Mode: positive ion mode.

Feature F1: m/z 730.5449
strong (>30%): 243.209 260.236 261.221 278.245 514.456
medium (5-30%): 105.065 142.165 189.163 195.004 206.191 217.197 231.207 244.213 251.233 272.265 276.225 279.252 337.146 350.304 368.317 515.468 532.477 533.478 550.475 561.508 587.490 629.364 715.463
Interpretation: Likely the lipid HexCer 34:2;O4 (C40H75NO10, [M+H]+). Estimated probability 0.75. tR 468 s.
Peak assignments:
587.490: C34H67O7+
561.508: C33H69O6+
550.475: C38H62O2+•
533.478: C31H65O6+
515.468: C31H63O5+
368.317: C22H42NO3+
350.304: C22H40NO2+
337.146: C21H21O4+
261.221: C18H29O+
260.236: C18H30N+
243.209: C18H27+
206.191: C14H24N+
189.163: C14H21+

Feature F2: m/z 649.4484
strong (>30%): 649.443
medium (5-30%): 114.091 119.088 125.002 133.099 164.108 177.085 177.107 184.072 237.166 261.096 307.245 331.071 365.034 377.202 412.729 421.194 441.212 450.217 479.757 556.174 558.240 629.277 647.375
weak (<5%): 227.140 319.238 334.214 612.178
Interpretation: Small ions: 164.108 C10H14NO+. tR 386 s.

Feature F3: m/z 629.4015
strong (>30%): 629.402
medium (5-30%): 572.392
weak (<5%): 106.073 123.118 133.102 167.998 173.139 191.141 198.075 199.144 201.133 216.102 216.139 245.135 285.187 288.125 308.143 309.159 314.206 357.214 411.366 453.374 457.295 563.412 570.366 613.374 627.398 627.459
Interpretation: Small ions: 133.102 C10H13+, 123.118 C9H15+. tR 489 s.

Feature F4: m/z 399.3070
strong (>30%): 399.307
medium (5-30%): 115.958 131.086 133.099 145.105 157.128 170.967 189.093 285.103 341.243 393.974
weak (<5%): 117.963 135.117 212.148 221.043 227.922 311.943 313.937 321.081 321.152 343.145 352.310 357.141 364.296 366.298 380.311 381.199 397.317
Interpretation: Small ions: 135.117 C10H15+, 131.086 C10H11+. tR 418 s.

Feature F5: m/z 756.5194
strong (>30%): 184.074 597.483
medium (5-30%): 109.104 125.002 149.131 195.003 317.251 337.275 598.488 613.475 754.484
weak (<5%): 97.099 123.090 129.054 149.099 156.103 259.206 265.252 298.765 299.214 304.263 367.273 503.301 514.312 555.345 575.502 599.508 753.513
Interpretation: A weak lead: PS O-35:4, C41H74NO9P, [M+H]+. Estimated probability 0.58. tR 478 s.
Peak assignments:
613.475: C39H66O3P+
599.508: C39H67O4+
555.345: C30H52O7P+
514.312: C23H49NO9P+
337.275: C21H37O3+
304.263: C20H34NO+
259.206: C18H27O+
184.074: C5H15NO4P+
129.054: C6H9O3+

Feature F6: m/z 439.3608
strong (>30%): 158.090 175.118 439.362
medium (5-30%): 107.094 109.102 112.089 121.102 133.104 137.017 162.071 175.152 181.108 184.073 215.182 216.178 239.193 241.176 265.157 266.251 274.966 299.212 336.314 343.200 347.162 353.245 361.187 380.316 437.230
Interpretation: Small ions: 121.102 C9H13+, 109.102 C8H13+. tR 362 s.

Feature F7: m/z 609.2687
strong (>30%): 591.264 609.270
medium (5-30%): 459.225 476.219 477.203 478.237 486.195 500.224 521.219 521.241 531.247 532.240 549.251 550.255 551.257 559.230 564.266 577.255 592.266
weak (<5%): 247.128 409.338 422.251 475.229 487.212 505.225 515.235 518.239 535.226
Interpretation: Tentative composition C35H37N4O6+. Estimated probability 0.54. tR 438 s.
Peak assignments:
609.270: C35H37N4O6+ precursor
591.264: C35H35N4O5+
549.251: C33H33N4O4+
535.226: C33H31N2O5+
532.240: C30H34N3O6+
531.247: C31H35N2O6+
521.219: C31H29N4O4+
518.239: C30H34N2O6+•
515.235: C34H31N2O3+
505.225: C31H29N4O3+
500.224: C34H30NO3+
476.219: C27H30N3O5+
475.229: C33H31O3+
422.251: C30H32NO+
247.128: C10H19N2O5+

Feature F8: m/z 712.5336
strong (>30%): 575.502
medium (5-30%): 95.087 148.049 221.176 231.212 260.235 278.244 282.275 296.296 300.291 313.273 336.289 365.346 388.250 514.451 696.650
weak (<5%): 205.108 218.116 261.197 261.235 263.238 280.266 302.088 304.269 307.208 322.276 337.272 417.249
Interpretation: Tentative composition C40H74NO9+. This scan alone may not settle the call. Estimated probability 0.85. tR 468 s.
Peak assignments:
575.502: C37H67O4+
514.451: C38H58+•
417.249: C21H37O8+
388.250: C23H34NO4+
337.272: C21H37O3+
336.289: C21H38NO2+
322.276: C20H36NO2+
313.273: C19H37O3+
307.208: C22H27O+
302.088: C12H16NO8+
300.291: C18H38NO2+
296.296: C19H38NO+
280.266: C18H34NO+
263.238: C18H31O+
231.212: C17H27+
221.176: C11H25O4+
218.116: C13H16NO2+
205.108: C9H17O5+

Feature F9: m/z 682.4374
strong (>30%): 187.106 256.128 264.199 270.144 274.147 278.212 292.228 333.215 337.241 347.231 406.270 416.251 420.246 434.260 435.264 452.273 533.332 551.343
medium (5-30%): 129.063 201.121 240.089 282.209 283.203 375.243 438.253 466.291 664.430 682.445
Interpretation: Tentative composition C34H60N5O9+. Estimated probability 0.60. tR 385 s.
Chance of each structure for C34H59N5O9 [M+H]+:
Stephensiolide H, CCCCCCCC=CCCCC(=O)NC1C(=O)NC(CO)C(=O)NC(CO)C(=O)NC(C(C)C)C(=O)NC(C(C)CC)C(=O)OC1C 0.38
none of these 0.62
Peak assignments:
682.445: C34H60N5O9+ precursor
664.430: C34H58N5O8+
551.343: C28H47N4O7+
533.332: C28H45N4O6+
438.253: C17H36N5O8+
434.260: C18H36N5O7+
420.246: C17H34N5O7+
416.251: C18H34N5O6+
406.270: C22H36N3O4+
375.243: C25H31N2O+
337.241: C21H29N4+
333.215: C14H29N4O5+
292.228: C18H30NO2+
283.203: C15H27N2O3+
278.212: C17H28NO2+
274.147: C19H18N2+•
270.144: C12H20N3O4+
256.128: C11H18N3O4+
240.089: C12H10N5O+

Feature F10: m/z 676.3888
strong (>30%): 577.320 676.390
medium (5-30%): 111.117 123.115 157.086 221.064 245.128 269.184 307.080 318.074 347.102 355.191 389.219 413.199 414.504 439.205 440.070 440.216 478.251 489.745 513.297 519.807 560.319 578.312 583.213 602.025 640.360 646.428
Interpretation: Ion C32H55N5NaO9+, likely [M+Na]+ of C32H55N5O9; structure open. Another ion of the same compound would help confirm this. Estimated probability 0.70. tR 358 s.
Peak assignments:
676.390: C32H55N5NaO9+ precursor
578.312: C29H44N3O9+
413.199: C16H30N4NaO7+
157.086: C8H13O3+
111.117: C8H15+

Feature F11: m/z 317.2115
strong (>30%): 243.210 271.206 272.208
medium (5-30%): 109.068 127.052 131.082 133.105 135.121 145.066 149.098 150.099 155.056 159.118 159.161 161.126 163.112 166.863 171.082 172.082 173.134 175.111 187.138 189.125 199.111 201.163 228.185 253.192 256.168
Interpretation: Ion C20H29O3+, likely [M+H]+ of C20H28O3; structure open. Much of the strong signal is not assigned to this ion. tR 364 s.

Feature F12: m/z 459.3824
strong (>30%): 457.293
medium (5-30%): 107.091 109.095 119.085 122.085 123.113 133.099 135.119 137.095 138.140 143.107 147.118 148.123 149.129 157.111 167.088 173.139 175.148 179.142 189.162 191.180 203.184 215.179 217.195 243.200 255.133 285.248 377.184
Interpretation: The ion is C30H51O3+. tR 426 s.

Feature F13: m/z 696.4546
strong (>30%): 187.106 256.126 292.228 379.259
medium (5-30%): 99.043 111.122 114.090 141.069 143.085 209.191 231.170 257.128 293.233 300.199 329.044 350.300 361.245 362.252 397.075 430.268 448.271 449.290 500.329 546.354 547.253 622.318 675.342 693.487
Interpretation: Tentative composition C35H62N5O9+. Estimated probability 0.58. tR 363 s.
Chance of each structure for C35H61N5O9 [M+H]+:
Stephensiolide J, CCCCCCCCC=CCCCC(=O)NC1C(=O)NC(CO)C(=O)NC(CO)C(=O)NC(C(C)C)C(=O)NC(C(C)CC)C(=O)OC1C 0.31
none of these 0.69
Peak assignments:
500.329: C20H46N5O9+
449.290: C26H41O6+
448.271: C25H38NO6+
379.259: C21H35N2O4+
362.252: C18H36NO6+
361.245: C16H33N4O5+
350.300: C17H40N3O4+
292.228: C18H30NO2+
256.126: C6H18N5O6+
231.170: C11H23N2O3+
209.191: C14H25O+
143.085: C11H11+
141.069: C11H9+
114.090: C6H12NO+
99.043: C5H7O2+

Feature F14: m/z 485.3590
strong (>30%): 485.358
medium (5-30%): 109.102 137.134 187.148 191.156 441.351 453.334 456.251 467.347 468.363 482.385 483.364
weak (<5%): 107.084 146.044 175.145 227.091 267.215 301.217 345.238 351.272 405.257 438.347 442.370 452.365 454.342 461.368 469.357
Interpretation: Ion C29H50NaO4+, likely [M+Na]+ of C29H50O4; structure open. Another ion of the same compound would help confirm this. Estimated probability 0.90. tR 491 s.
Peak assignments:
485.358: C29H50NaO4+ precursor
467.347: C29H48NaO3+
454.342: C28H47NaO3+•
453.334: C28H46NaO3+
438.347: C28H47NaO2+•
345.238: C20H34NaO3+
301.217: C20H29O2+
187.148: C14H19+
137.134: C10H17+
109.102: C8H13+

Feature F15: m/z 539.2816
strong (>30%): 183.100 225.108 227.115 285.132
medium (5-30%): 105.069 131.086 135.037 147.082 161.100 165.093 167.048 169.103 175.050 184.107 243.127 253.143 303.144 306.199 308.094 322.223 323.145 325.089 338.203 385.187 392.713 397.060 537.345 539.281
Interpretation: Small ions: 169.103 C13H13+, 131.086 C10H11+. tR 395 s.

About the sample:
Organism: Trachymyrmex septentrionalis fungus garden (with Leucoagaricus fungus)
Acquired on: maXis
Setting: North Carolina (colony collection site)
Latitude and longitude as deposited: 34.58 N, 78.45 W
Material: fungus garden
Method: UPLC C18 reversed phase, maXis Q-TOF, ESI positive
Health: healthy
Extract: dichloromethane-methanol 2:1
Study: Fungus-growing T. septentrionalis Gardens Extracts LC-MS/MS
Keywords: Trachymyrmex septentrionalis
